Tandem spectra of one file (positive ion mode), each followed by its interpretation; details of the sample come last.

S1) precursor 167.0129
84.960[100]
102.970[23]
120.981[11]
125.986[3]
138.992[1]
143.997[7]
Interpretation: Reads as inorganic or metal-containing ion. Estimated probability 0.80. RT = 9.8 min

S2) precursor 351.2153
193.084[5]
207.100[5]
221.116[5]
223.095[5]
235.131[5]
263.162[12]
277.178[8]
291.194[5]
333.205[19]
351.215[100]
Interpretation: Ion C18H32NaO5+, likely [M+Na]+ of C18H32O5; structure open. Another ion of the same compound would help confirm this. Estimated probability 0.70. RT = 9.8 min.
Fragment ions: 351.215: precursor | 333.205: C18H30NaO4+ | 291.194: C16H28NaO3+ | 235.131: C12H20NaO3+ | 223.095: C10H16NaO4+ | 221.116: C11H18NaO3+ | 207.100: C10H16NaO3+ | 193.084: C9H14NaO3+

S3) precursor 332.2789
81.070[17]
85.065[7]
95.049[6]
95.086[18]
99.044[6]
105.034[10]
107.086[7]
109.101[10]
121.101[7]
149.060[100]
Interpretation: Ion formula probably C18H38NO4+. RT = 9.8 min

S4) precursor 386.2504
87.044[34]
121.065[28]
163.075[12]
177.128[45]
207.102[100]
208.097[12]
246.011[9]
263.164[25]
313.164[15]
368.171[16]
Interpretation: By mass alone: 87.044 C4H7O2+. RT = 9.8 min

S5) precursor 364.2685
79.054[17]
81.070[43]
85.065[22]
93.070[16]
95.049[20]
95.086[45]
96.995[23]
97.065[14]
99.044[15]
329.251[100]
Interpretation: By mass alone: 95.086 C7H11+, 93.070 C7H9+, 81.070 C6H9+, 79.054 C6H7+. RT = 9.9 min

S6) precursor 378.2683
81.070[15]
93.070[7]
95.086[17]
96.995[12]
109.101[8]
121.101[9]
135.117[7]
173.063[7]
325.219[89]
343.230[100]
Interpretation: Formula candidates: C19H40NO4S+ (score 0.35, explains 100%). Neutral losses: H2O + NH3 to 343.230. By mass alone: 121.101 C9H13+, 109.101 C8H13+, 95.086 C7H11+, 93.070 C7H9+, 81.070 C6H9+. RT = 9.9 min

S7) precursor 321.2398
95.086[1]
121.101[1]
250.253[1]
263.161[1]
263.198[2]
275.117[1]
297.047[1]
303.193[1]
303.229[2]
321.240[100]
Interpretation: A weak lead: FA 18:1;O, C18H34O3, [M+Na]+. Estimated probability 0.61. RT = 9.9 min.
Fragment ions: 321.240: precursor | 303.229: C18H32NaO2+ | 263.161: C14H24NaO3+ | 121.101: C9H13+ | 95.086: C7H11+

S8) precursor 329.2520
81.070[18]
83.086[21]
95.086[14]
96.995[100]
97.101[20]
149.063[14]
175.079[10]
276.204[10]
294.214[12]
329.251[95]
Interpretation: Neutral losses: H2O + NH3 to 294.214. By mass alone: 97.101 C7H13+, 95.086 C7H11+, 83.086 C6H11+, 81.070 C6H9+. RT = 9.9 min

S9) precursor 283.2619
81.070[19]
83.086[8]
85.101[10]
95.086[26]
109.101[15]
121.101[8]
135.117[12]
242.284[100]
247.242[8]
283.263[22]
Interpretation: Ion C18H35O2+, likely [M+H]+ of C18H34O2; structure open. RT = 9.9 min

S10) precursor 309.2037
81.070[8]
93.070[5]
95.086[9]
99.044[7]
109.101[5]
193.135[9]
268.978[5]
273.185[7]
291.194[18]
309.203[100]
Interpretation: Ion formula probably C18H29O4+. This scan alone may not settle the call. Estimated probability 0.83. RT = 9.9 min.
Fragment ions: 309.203: precursor | 291.194: C18H27O3+ | 273.185: C18H25O2+ | 109.101: C8H13+ | 99.044: C5H7O2+ | 95.086: C7H11+ | 93.070: C7H9+ | 81.070: C6H9+

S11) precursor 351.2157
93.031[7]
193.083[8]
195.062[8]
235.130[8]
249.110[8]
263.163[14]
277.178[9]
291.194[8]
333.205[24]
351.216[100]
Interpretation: Ion C18H32NaO5+, likely [M+Na]+ of C18H32O5; structure open. Another ion of the same compound would help confirm this. Estimated probability 0.80. RT = 9.9 min.
Fragment ions: 351.216: precursor | 333.205: C18H30NaO4+ | 291.194: C16H28NaO3+ | 249.110: C12H18NaO4+ | 235.130: C12H20NaO3+ | 195.062: C8H12NaO4+ | 193.083: C9H14NaO3+ | 93.031: C4H6NaO+

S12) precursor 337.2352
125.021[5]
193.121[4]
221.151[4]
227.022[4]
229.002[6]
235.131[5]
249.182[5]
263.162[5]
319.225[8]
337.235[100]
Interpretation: Ion formula probably C20H33O4+. This scan alone may not settle the call. RT = 9.9 min

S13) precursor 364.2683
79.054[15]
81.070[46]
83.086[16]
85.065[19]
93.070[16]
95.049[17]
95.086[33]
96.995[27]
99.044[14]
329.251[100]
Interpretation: Ion formula probably C18H38NO6+. Another ion of the same compound would help confirm this. Estimated probability 0.83. RT = 10.0 min.
Fragment ions: 99.044: C5H7O2+ | 95.086: C7H11+ | 95.049: C6H7O+ | 93.070: C7H9+ | 85.065: C5H9O+ | 83.086: C6H11+ | 81.070: C6H9+ | 79.054: C6H7+

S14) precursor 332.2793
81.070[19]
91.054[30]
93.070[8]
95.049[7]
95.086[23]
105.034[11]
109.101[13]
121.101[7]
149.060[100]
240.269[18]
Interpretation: Ion C18H38NO4+, likely [M+NH4]+ of C18H34O4; structure open. Estimated probability 0.92. RT = 10.0 min.
Fragment ions: 240.269: C16H34N+ | 121.101: C9H13+ | 109.101: C8H13+ | 105.034: C7H5O+ | 95.086: C7H11+ | 95.049: C6H7O+ | 93.070: C7H9+ | 91.054: C7H7+ | 81.070: C6H9+

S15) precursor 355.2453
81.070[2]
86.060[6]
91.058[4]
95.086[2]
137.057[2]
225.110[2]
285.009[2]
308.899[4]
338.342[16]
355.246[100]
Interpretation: Ion formula probably C18H36NaO5+. Another ion of the same compound would help confirm this. RT = 10.0 min

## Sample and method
Sample metadata: a blank or control run
